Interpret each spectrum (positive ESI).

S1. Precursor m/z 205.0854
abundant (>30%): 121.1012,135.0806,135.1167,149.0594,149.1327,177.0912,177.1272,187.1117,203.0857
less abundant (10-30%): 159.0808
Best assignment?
Composition C12H13O3+; not identified further. Observed at 14.3 min.

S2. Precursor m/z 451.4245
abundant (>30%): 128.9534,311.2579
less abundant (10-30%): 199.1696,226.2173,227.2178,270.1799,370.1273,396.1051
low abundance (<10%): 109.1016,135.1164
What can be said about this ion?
Best ion formula, uncertain: C28H55N2O2+. A better scan would help confirm this. Some main peaks are unassigned, so the spectrum may be mixed. Observed at 14.3 min.

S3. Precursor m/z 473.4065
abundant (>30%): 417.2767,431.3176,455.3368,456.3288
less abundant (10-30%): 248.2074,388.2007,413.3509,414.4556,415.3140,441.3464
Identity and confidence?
Best ion formula, uncertain: C28H54N2NaO2+. Another ion of the same compound would help confirm this. Some main peaks are unassigned, so the spectrum may be mixed. Observed at 14.4 min.

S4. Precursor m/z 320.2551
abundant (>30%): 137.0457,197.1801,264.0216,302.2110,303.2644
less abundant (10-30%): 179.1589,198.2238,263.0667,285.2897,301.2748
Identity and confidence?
Composition C18H35NNaO2+; not identified further. Another ion of the same compound would help confirm this. Observed at 14.4 min.

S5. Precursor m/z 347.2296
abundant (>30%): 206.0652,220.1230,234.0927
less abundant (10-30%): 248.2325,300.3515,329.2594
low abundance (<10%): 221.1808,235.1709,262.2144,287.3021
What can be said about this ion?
Best ion formula, uncertain: C18H32N2NaO3+. Another ion of the same compound would help confirm this. Observed at 14.5 min.

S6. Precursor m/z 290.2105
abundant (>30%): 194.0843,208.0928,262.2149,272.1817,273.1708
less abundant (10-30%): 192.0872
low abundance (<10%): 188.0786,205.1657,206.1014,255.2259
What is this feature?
Best ion formula, uncertain: C18H28NO2+. Some main peaks are unassigned, so the spectrum may be mixed. Observed at 14.5 min.

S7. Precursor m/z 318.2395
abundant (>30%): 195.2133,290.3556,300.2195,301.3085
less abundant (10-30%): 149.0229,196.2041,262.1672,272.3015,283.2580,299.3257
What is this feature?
Composition C18H33NNaO2+; not identified further. Another ion of the same compound would help confirm this. Observed at 14.6 min.

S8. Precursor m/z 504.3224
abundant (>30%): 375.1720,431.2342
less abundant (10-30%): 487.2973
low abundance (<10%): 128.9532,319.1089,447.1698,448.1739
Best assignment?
Best ion formula, uncertain: C29H47NO4P+. Observed at 14.6 min.
Peak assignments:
487.2973: C29H44O4P+ loss of NH3
431.2342: C25H36O4P+ loss of C4H11N
375.1720: C21H28O4P+
319.1089: C17H20O4P+
Candidates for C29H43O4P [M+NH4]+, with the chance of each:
CC(C)(C)c1cc2c(c(C(C)(C)C)c1)OP(=O)(O)Oc1c(cc(C(C)(C)C)cc1C(C)(C)C)C2 0.47
none of these 0.53

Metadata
Organism: Homo sapiens
MS platform: LTQ Orbitrap Velos
Study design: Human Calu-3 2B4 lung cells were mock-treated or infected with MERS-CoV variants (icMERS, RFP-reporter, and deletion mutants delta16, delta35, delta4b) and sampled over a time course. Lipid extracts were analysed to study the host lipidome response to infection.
This injection: time: 18 hours; method: lipidomics, positive mode; material: Calu-3 2B4 cells; treatment: MERS-CoV delta35 mutant infection
Title: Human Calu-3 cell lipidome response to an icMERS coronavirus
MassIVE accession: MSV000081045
